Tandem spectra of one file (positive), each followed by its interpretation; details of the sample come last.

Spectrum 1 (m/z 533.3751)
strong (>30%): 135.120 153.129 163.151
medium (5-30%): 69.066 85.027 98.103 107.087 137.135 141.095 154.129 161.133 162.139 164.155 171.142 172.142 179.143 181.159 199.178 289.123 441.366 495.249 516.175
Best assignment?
Best ion formula, uncertain: C28H53O9+. A better scan would help confirm this. Confidence 0.74. Observed at 5.4 min.
Candidates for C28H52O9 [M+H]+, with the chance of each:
- CCCCCCCCCC(CC(=O)O)OC(=O)CC(CCCCCCC)OC1OC(C)C(O)C(O)C1O: 0.24
- CCCCCCCCCC(CC(=O)OC(CCCCCCC)CC(=O)O)OC1OC(C)C(O)C(O)C1O: 0.17
- something else: 0.59
Annotated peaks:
- 181.159: C12H21O+
- 179.143: C12H19O+
- 161.133: C12H17+
- 153.129: C10H17O+
- 107.087: C8H11+
- 85.027: C4H5O2+

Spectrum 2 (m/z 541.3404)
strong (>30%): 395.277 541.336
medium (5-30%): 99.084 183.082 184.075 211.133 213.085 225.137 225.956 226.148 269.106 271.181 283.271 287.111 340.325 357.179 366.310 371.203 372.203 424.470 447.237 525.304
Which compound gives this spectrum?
The ion is C27H50NaO9+. A better scan would help confirm this. Observed at 5.5 min.

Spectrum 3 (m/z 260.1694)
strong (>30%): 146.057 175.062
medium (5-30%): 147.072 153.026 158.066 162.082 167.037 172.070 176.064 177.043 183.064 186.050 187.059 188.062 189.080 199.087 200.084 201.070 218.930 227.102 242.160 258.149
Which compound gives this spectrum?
Likely calcium adduct ion: CaC15H26N+. A better scan would help confirm this. Confidence 0.62. Observed at 5.6 min.

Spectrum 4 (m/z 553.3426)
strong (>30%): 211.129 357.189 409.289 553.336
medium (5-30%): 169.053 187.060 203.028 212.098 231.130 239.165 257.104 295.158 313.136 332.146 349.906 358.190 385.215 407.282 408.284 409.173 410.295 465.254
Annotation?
Ion C28H50NaO9+, likely [M+Na]+ of C28H50O9; structure open. Class: Fatty Acyls. A better scan would help confirm this. Confidence 0.92. Observed at 5.6 min.
Candidates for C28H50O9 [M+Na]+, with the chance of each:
- CCCCCCC=CCC(CC(=O)OC(CCCCCCC)CC(=O)O)OC1OC(C)C(O)C(O)C1O: 0.11
- CCCCCCCC=CC(CC(=O)O)OC(=O)CC(CCCCCCC)OC1OC(C)C(O)C(O)C1O (in silico): 0.10
- something else: 0.79
Annotated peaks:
- 553.336: C28H50NaO9+ precursor
- 409.289: C22H42NaO5+
- 407.282: C24H39O5+
- 385.215: C18H34NaO7+
- 257.104: C12H17O6+
- 239.165: C14H23O3+
- 211.129: C10H20NaO3+
- 187.060: C8H11O5+

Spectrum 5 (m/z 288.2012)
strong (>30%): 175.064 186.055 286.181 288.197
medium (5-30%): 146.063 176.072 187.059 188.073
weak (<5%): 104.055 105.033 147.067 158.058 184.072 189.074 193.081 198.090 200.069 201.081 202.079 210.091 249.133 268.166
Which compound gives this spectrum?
Likely calcium adduct ion: CaC17H30N+. Confidence 0.56. Observed at 5.6 min.

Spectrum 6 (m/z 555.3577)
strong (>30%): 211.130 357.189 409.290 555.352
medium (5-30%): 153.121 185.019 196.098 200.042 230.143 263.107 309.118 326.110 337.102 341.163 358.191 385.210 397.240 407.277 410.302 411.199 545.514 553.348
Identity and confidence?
Tentatively CCCCCCCCCC(CC(=O)O)OC(=O)CC(CCCCCCC)OC1OC(C)C(O)C(O)C1O or a related isomer (C28H52O9, [M+Na]+). A better scan would help confirm this. Confidence 0.51. Observed at 5.7 min.
Candidates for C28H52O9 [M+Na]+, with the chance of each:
- CCCCCCCCCC(CC(=O)O)OC(=O)CC(CCCCCCC)OC1OC(C)C(O)C(O)C1O: 0.34
- CCCCCCCCCC(CC(=O)OC(CCCCCCC)CC(=O)O)OC1OC(C)C(O)C(O)C1O: 0.11
- something else: 0.55
Annotated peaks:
- 411.199: C19H32NaO8+
- 409.290: C22H42NaO5+
- 407.277: C22H40NaO5+
- 397.240: C18H37O9+
- 211.130: C10H20NaO3+

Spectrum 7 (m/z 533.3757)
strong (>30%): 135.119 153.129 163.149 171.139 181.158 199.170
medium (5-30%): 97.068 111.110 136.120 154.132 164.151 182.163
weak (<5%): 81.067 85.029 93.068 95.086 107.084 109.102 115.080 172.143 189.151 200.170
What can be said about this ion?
Tentatively CCCCCCCCCC(CC(=O)OC(CCCCCCC)CC(=O)O)OC1OC(C)C(O)C(O)C1O or a related isomer (C28H52O9, [M+H]+). Confidence 0.52. Observed at 5.8 min.
Candidates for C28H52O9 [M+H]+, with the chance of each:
- CCCCCCCCCC(CC(=O)OC(CCCCCCC)CC(=O)O)OC1OC(C)C(O)C(O)C1O: 0.26
- CCCCCCCCCC(CC(=O)O)OC(=O)CC(CCCCCCC)OC1OC(C)C(O)C(O)C1O: 0.18
- something else: 0.56
Annotated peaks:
- 199.170: C12H23O2+
- 181.158: C12H21O+
- 171.139: C10H19O2+
- 163.149: C12H19+
- 153.129: C10H17O+
- 95.086: C7H11+

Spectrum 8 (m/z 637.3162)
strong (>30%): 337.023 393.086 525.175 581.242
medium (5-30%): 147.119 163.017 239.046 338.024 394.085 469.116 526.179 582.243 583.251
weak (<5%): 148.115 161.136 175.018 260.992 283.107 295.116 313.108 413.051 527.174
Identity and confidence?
Best ion formula, uncertain: C33H51O8P2+. Confidence 0.58. Observed at 6.3 min.
Candidates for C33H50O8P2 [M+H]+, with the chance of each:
- CC(C)(C)c1ccc(OP2(=O)OCC3(CO2)COP(=O)(Oc2ccc(C(C)(C)C)cc2C(C)(C)C)OC3)c(C(C)(C)C)c1: 0.47
- something else: 0.53
Annotated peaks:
- 581.242: C29H43O8P2+ (loss of C4H8)
- 525.175: C25H35O8P2+
- 469.116: C21H27O8P2+
- 393.086: C15H23O8P2+

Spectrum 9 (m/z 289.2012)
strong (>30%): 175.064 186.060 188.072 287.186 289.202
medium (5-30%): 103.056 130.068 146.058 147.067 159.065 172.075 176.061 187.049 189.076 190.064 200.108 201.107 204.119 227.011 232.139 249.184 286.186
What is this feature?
Best ion formula, uncertain: C18H26NO2+. The selected precursor is its M+1 isotope peak. Observed at 6.6 min.

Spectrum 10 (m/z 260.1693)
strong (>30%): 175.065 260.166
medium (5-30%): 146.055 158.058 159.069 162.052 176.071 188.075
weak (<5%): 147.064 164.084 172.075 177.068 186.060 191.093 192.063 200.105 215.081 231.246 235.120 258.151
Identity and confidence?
Likely calcium adduct ion: CaC15H26N+. Confidence 0.53. Observed at 6.6 min.

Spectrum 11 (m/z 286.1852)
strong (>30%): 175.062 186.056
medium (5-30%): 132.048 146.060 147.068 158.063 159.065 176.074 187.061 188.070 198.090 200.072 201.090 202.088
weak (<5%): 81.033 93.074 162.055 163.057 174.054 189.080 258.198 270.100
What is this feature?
Likely calcium adduct ion: CaC17H28N+. Confidence 0.81. Observed at 7.0 min.

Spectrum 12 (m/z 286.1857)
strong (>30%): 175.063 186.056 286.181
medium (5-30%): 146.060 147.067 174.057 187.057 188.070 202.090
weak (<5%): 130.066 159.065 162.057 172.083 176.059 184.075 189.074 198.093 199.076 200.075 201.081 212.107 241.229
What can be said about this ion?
Likely calcium adduct ion: CaC15H29NNa+. Confidence 0.79. Observed at 7.3 min.

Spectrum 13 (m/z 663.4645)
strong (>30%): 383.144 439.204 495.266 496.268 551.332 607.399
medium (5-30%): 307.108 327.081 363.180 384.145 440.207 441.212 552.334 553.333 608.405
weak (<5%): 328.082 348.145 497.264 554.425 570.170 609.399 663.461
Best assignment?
[M+H]+ of C42H63O4P, probably Tris(2,4-di-tert-butylphenyl)phosphate, CC(C)(C)c1ccc(OP(=O)(Oc2ccc(C(C)(C)C)cc2C(C)(C)C)Oc2ccc(C(C)(C)C)cc2C(C)(C)C)c(C(C)(C)C)c1. Class: Organic phosphoric acids and derivatives. Confidence 0.83. Observed at 7.5 min.
Candidates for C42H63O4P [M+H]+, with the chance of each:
- Tris(2,4-di-tert-butylphenyl)phosphate, CC(C)(C)c1ccc(OP(=O)(Oc2ccc(C(C)(C)C)cc2C(C)(C)C)Oc2ccc(C(C)(C)C)cc2C(C)(C)C)c(C(C)(C)C)c1: 0.83
- something else: 0.17
Annotated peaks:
- 663.461: C42H64O4P+ precursor
- 551.332: C34H48O4P+
- 495.266: C30H40O4P+
- 439.204: C26H32O4P+
- 383.144: C22H24O4P+
- 307.108: C16H20O4P+

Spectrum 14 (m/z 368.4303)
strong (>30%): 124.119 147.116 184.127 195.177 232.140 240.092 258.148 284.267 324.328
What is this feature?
Best ion formula, uncertain: C25H54N+. A better scan would help confirm this. Observed at 7.6 min.

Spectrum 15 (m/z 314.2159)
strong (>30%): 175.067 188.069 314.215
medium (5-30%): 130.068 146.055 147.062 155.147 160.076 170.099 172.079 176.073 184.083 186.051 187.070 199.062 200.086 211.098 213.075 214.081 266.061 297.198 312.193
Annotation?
Best ion formula, uncertain: C20H28NO2+. A better scan would help confirm this. Observed at 7.9 min.

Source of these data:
Sample origin: Pseudomonas aeruginosa
MS platform: microTOF LC
Sample: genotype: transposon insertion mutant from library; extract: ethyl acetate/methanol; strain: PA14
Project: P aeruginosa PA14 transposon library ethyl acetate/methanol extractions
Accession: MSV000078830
